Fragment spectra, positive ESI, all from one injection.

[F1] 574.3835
moz: 515.3101 intensity: 1000 id: C25H49NaO7P+ (loss of C3H9N)
moz: 104.1074 intensity: 585 id: C5H14NO+
moz: 146.9813 intensity: 326 id: C2H5NaO4P+
moz: 516.3182 intensity: 289
moz: 369.3344 intensity: 270 id: C23H45O3+
moz: 264.2754 intensity: 87
moz: 370.3424 intensity: 80
moz: 184.0726 intensity: 78
moz: 471.2809 intensity: 61 id: C23H45NaO6P+ (loss of C5H13NO)
moz: 517.2996 intensity: 59
moz: 140.0741 intensity: 57
moz: 341.2889 intensity: 52
moz: 299.0814 intensity: 51
moz: 356.1920 intensity: 48 id: C16H32NNaO4P+
moz: 517.2601 intensity: 46
moz: 116.0729 intensity: 45
moz: 119.0741 intensity: 45
moz: 342.2620 intensity: 45
What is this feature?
Likely formula C28H58NO7P ([M+Na]+, ion C28H58NNaO7P+). Class: Glycerophospholipids. RT 7.0 min.

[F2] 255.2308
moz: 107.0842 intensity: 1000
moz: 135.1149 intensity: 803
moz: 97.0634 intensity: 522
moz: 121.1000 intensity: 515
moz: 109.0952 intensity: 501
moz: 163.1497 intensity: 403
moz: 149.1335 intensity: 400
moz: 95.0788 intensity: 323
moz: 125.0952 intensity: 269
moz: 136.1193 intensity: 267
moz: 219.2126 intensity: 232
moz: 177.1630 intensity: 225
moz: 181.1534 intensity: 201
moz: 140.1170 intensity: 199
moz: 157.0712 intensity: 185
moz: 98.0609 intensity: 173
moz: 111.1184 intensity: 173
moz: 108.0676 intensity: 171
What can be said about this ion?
Likely formula C16H30O2 ([M+H]+, ion C16H31O2+). Much of the strong signal is not assigned to this ion. RT 7.0 min.

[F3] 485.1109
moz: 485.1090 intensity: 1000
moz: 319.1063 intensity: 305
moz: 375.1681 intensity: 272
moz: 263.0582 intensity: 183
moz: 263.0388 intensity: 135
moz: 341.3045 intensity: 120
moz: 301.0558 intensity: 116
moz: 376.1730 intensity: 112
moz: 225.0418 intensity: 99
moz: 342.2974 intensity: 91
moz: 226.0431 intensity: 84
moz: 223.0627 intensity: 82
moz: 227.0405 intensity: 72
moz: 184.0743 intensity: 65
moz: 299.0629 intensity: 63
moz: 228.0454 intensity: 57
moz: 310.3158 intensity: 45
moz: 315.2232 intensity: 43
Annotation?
Tentative composition C23H21F3N2NaO3S+. Another ion of the same compound would help confirm this. RT 7.1 min.

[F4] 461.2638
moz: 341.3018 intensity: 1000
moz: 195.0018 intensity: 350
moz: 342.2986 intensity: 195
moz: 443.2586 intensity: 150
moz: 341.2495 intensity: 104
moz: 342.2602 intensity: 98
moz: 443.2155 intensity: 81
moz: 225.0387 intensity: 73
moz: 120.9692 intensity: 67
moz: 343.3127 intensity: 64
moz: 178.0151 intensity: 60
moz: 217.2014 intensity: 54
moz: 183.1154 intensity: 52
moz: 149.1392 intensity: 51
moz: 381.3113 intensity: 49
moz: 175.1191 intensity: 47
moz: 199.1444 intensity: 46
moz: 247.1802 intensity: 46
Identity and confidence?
By mass alone: 149.1392 C5H17N4O+. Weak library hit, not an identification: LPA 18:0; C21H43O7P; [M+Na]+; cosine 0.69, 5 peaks. RT 7.3 min.

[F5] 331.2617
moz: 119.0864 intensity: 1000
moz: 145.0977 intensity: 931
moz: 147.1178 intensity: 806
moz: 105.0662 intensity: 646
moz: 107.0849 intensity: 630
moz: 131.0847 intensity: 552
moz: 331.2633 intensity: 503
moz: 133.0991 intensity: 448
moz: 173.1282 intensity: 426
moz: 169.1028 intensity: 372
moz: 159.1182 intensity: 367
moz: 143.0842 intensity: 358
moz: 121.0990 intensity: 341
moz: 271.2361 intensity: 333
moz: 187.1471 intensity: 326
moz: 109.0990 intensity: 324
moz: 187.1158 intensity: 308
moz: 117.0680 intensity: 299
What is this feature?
By mass alone: 107.0849 C8H11+. RT 7.4 min.

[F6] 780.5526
moz: 146.9817 intensity: 1000 id: C2H5NaO4P+
moz: 597.4860 intensity: 576
moz: 184.0739 intensity: 483
moz: 780.5523 intensity: 380 id: precursor
moz: 721.4782 intensity: 336 id: C39H71NaO8P+ (loss of C3H9N)
moz: 598.4891 intensity: 224
moz: 575.5014 intensity: 216
moz: 599.4946 intensity: 187
moz: 723.4924 intensity: 157 id: C39H73NaO8P+ (loss of C3H7N)
moz: 722.4772 intensity: 122
moz: 576.5073 intensity: 116
moz: 577.5162 intensity: 102
moz: 465.2406 intensity: 62
moz: 164.9948 intensity: 60
moz: 381.2958 intensity: 58
moz: 600.5013 intensity: 53
moz: 441.2383 intensity: 34
moz: 724.4846 intensity: 33
Which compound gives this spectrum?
Likely formula C42H80NO8P ([M+Na]+, ion C42H80NNaO8P+). RT 7.6 min.

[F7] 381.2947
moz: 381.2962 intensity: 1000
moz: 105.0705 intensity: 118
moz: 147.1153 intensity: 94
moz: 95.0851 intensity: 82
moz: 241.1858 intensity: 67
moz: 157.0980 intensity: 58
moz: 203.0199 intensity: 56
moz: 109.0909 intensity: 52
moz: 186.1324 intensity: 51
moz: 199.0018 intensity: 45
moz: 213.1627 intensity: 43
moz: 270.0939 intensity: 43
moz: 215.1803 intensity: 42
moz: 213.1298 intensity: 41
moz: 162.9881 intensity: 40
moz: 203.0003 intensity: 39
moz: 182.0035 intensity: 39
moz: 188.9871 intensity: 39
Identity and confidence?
Tentative composition C21H42NaO4+. Another ion of the same compound would help confirm this. RT 7.6 min.

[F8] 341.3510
moz: 341.3497 intensity: 1000 id: precursor
moz: 186.2204 intensity: 567 id: C12H28N+ (loss of C9H17NO)
moz: 130.1587 intensity: 225 id: C8H20N+
moz: 158.1890 intensity: 62 id: C10H24N+ (loss of C11H21NO)
moz: 187.2269 intensity: 57
moz: 229.2270 intensity: 29 id: C13H29N2O+ (loss of C8H16)
moz: 131.1600 intensity: 28
moz: 184.0752 intensity: 16
moz: 201.1947 intensity: 12
moz: 327.0716 intensity: 11
Identity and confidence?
[M+H]+ of C21H44N2O; probably 1-dodecyl-3-octylurea, CCCCCCCCCCCCNC(=O)NCCCCCCCC or a near isomer. RT 7.8 min.
Possible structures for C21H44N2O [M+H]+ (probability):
1-dodecyl-3-octylurea, CCCCCCCCCCCCNC(=O)NCCCCCCCC, p=0.74
1-dodecyl-3-(2,2,3,3-tetramethylbutyl)urea, CCCCCCCCCCCCNC(=O)NCC(C)(C)C(C)(C)C, p=0.03
none of these, p=0.23

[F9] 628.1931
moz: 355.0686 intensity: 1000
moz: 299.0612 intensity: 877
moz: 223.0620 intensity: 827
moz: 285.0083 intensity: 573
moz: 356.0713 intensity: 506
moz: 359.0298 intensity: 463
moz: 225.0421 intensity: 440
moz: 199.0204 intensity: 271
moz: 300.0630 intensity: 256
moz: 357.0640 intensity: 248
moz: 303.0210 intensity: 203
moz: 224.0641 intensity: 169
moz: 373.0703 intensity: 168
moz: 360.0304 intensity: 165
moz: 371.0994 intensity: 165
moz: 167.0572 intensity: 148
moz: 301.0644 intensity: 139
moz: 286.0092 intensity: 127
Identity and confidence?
Likely siloxane background ion. RT 8.1 min.

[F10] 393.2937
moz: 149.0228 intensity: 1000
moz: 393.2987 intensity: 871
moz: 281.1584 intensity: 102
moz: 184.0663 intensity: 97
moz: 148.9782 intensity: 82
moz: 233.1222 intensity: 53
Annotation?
Tentative composition C22H42NaO4+. This scan alone may not settle the call. RT 8.1 min.

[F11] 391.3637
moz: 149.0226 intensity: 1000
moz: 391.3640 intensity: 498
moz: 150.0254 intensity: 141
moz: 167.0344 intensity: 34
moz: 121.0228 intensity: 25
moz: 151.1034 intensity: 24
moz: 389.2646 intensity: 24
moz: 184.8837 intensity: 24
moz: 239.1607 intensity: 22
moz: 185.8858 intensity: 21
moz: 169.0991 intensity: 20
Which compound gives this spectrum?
The ion is C23H48N2NaO+. Another ion of the same compound would help confirm this. RT 8.2 min.

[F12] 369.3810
moz: 369.3809 intensity: 1000 id: precursor
moz: 186.2204 intensity: 430 id: C12H28N+ (loss of C11H21NO)
moz: 158.1893 intensity: 306 id: C10H24N+
moz: 214.2523 intensity: 128 id: C14H32N+ (loss of C9H17NO)
moz: 187.2226 intensity: 51
moz: 130.1569 intensity: 51
moz: 159.1921 intensity: 29
moz: 215.2541 intensity: 25
moz: 201.1954 intensity: 24 id: C11H25N2O+ (loss of C12H24)
moz: 229.2269 intensity: 16
Identity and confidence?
Likely formula C23H48N2O ([M+H]+, ion C23H49N2O+). Class: Organic carbonic acids and derivatives. RT 8.2 min.
Possible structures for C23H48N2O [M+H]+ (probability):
1-decyl-3-dodecylurea, CCCCCCCCCCCCNC(=O)NCCCCCCCCCC, p=0.44
1-octyl-3-tetradecylurea, CCCCCCCCCCCCCCNC(=O)NCCCCCCCC, p=0.24
none of these, p=0.32

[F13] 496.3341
moz: 184.0737 intensity: 1000
moz: 494.5606 intensity: 392
moz: 104.1053 intensity: 135 id: C5H14NO+
moz: 496.3357 intensity: 65 id: precursor
moz: 493.5419 intensity: 62
moz: 185.0790 intensity: 48
moz: 494.4521 intensity: 46
moz: 270.3199 intensity: 44
moz: 124.9995 intensity: 33
moz: 298.3465 intensity: 33
moz: 258.1128 intensity: 32
moz: 313.2306 intensity: 30
moz: 158.9596 intensity: 29
moz: 104.0878 intensity: 27
moz: 313.2717 intensity: 25
moz: 270.2953 intensity: 21
Which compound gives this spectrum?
Tentative composition C24H51NO7P+. RT 8.3 min.

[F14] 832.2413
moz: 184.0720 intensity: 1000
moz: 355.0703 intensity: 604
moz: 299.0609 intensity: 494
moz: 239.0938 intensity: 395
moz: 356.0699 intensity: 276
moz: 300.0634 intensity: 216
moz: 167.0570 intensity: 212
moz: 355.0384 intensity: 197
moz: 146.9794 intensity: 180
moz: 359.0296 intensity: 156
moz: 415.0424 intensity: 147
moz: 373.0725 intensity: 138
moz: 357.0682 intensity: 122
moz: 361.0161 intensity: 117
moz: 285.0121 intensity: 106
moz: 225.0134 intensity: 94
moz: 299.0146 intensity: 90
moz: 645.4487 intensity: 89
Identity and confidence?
Likely siloxane background ion. This scan alone may not settle the call. RT 8.4 min.

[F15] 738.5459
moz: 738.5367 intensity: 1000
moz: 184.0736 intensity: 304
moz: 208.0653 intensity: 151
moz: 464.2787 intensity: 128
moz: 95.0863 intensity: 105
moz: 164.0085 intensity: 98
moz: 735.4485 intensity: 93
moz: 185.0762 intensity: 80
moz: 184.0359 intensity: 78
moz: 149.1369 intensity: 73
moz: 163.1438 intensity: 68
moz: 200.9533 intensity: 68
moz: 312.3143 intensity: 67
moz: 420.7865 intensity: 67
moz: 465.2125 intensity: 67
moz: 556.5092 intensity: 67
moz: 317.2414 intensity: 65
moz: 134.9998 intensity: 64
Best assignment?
Tentative composition C42H77NO7P+. This scan alone may not settle the call. RT 8.5 min.

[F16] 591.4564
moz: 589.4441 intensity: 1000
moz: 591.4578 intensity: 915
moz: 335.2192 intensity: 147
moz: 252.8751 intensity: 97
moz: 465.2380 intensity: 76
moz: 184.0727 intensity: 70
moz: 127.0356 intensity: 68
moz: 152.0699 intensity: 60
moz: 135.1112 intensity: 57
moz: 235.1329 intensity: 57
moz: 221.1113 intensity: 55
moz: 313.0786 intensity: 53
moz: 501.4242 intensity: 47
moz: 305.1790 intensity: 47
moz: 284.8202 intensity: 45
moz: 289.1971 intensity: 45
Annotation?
Tentative composition C36H63O6+. This scan alone may not settle the call. RT 8.5 min.

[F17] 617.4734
moz: 617.4726 intensity: 1000 id: precursor
moz: 335.2184 intensity: 300
moz: 615.4512 intensity: 72
moz: 195.0994 intensity: 69
moz: 336.2232 intensity: 59
moz: 317.2117 intensity: 39 id: C20H29O3+
moz: 221.1145 intensity: 36
moz: 359.2249 intensity: 31
moz: 558.0331 intensity: 26
moz: 539.9878 intensity: 25
moz: 558.5795 intensity: 21
moz: 264.2626 intensity: 20
moz: 184.8907 intensity: 19
moz: 614.4565 intensity: 18
moz: 615.5808 intensity: 18
moz: 333.2026 intensity: 17
moz: 477.9763 intensity: 17
moz: 222.1188 intensity: 17
What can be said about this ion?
Likely formula C36H66O6 ([M+Na]+, ion C36H66NaO6+). Class: Fatty Acyls. This scan alone may not settle the call. RT 8.5 min.

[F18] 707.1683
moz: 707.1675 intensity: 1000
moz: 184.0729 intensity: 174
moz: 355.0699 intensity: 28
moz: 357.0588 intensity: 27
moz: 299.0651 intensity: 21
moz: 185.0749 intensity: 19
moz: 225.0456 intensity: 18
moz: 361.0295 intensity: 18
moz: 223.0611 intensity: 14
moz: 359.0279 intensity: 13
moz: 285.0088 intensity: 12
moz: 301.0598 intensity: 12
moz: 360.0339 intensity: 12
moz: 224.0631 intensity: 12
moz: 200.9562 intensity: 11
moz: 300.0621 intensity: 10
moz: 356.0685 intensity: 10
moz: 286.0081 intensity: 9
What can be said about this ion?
Likely siloxane background ion. This scan alone may not settle the call. RT 8.5 min.

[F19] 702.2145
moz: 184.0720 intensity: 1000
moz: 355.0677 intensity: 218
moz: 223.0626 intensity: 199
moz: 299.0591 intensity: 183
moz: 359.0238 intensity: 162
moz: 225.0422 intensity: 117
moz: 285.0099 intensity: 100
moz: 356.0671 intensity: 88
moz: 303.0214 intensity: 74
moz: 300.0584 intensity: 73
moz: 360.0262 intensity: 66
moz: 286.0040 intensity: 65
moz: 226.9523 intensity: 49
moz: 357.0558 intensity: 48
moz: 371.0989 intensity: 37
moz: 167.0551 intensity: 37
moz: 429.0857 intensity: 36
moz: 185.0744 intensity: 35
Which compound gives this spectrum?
Likely siloxane background ion. RT 8.5 min.

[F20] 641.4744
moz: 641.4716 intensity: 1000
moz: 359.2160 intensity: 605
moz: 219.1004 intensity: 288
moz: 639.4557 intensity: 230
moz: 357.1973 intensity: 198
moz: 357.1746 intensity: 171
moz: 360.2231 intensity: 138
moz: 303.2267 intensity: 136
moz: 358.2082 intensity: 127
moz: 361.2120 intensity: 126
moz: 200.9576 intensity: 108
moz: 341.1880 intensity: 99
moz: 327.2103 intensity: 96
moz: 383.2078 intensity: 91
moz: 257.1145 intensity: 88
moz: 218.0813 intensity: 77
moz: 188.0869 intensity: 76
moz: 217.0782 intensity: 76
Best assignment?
Tentative composition C40H65O6+. This scan alone may not settle the call. RT 8.6 min.

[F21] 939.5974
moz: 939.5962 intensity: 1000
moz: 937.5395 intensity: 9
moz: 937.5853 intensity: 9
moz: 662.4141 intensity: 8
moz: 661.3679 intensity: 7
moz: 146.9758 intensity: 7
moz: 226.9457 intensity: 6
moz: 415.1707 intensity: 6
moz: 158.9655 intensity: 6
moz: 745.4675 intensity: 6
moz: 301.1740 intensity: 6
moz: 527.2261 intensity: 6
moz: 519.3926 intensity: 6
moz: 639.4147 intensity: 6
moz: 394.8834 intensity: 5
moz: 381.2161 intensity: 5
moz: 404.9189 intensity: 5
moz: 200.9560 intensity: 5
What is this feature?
Tentative composition C51H88O13P+. This scan alone may not settle the call. RT 8.6 min.

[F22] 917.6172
moz: 471.2370 intensity: 1000 id: C27H35O7+
moz: 415.1769 intensity: 819 id: C23H27O7+
moz: 527.2949 intensity: 784 id: C31H43O7+
moz: 563.2293 intensity: 337 id: C32H35O9+
moz: 472.2409 intensity: 263
moz: 259.1582 intensity: 253
moz: 528.3089 intensity: 251
moz: 416.1662 intensity: 212
moz: 731.4133 intensity: 190 id: C44H59O9+ (loss of C12H26O)
moz: 528.2735 intensity: 183
moz: 581.2208 intensity: 177
moz: 583.3630 intensity: 148 id: C35H51O7+
moz: 149.0605 intensity: 109
moz: 158.9589 intensity: 105
moz: 619.2938 intensity: 105
moz: 582.2456 intensity: 98
moz: 267.1226 intensity: 93 id: C14H19O5+
moz: 564.2302 intensity: 78
Annotation?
Tentative composition C56H85O10+. RT 8.6 min.
Possible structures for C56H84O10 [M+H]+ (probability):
CC(C)(C)c1cc(CCC(=O)OCC(CO)(COC(=O)CCc2cc(C(C)(C)C)c(O)c(C(C)(C)C)c2)COC(=O)CCc2cc(C(C)(C)C)c(O)c(C(C)(C)C)c2)cc(C(C)(C)C)c1O, p=0.47
none of these, p=0.53

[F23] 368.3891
moz: 368.3869 intensity: 1000 id: precursor
moz: 200.1998 intensity: 346 id: C12H26NO+ (loss of C12H24)
moz: 201.1992 intensity: 42
moz: 186.2200 intensity: 33 id: C12H28N+ (loss of C12H22O)
moz: 102.0914 intensity: 32 id: C5H12NO+
moz: 187.2260 intensity: 23
moz: 256.2612 intensity: 22 id: C16H34NO+ (loss of C8H16)
moz: 138.1419 intensity: 19
moz: 185.8878 intensity: 18
moz: 270.2698 intensity: 16
moz: 284.2909 intensity: 16 id: C18H38NO+ (loss of C6H12)
moz: 184.8832 intensity: 15
moz: 160.1651 intensity: 15
moz: 116.1062 intensity: 14 id: C6H14NO+
moz: 311.3037 intensity: 14
moz: 242.2497 intensity: 14
moz: 95.0900 intensity: 13
moz: 309.2806 intensity: 13
Which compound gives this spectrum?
Likely formula C24H49NO ([M+H]+, ion C24H50NO+). This scan alone may not settle the call. RT 8.6 min.
Possible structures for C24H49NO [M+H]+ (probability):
N-dodecyldodecanamide, CCCCCCCCCCCCNC(=O)CCCCCCCCCCC, p=0.38
N-octylhexadecanamide, CCCCCCCCCCCCCCCC(=O)NCCCCCCCC, p=0.07
none of these, p=0.55

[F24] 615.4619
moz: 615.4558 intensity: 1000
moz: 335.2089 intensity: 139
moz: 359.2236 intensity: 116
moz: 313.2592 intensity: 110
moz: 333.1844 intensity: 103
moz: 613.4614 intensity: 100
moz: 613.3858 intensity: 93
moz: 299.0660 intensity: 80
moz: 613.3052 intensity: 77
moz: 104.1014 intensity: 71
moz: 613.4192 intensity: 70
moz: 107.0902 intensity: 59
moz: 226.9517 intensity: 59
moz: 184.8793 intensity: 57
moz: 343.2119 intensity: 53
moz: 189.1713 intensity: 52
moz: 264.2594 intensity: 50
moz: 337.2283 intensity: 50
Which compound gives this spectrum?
Tentative composition C38H63O6+. RT 8.7 min.

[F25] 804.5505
moz: 184.0716 intensity: 1000 id: C5H15NO4P+
moz: 621.4781 intensity: 158
moz: 804.5481 intensity: 120 id: precursor
moz: 147.9988 intensity: 106
moz: 146.9784 intensity: 93
moz: 526.2703 intensity: 89
moz: 745.4814 intensity: 85 id: C43H70O8P+ (loss of C3H9N)
moz: 226.9487 intensity: 80
moz: 486.2599 intensity: 77 id: C24H41NO7P+
moz: 745.3977 intensity: 75
moz: 184.8846 intensity: 70
moz: 490.2664 intensity: 61
moz: 502.2359 intensity: 60
moz: 185.0836 intensity: 52
moz: 622.4199 intensity: 49 id: C35H61NO6P+ (loss of C11H18O2)
moz: 746.4756 intensity: 47 id: C42H69NO8P+ (loss of C4H10)
moz: 337.2735 intensity: 45 id: C21H37O3+
moz: 599.5014 intensity: 45 id: C39H67O4+
Annotation?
Probably PC 38:7, C46H78NO8P, as [M+H]+. RT 8.7 min.

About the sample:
Source given for the study: animalia
Mass spectrometer: maXis
Preparation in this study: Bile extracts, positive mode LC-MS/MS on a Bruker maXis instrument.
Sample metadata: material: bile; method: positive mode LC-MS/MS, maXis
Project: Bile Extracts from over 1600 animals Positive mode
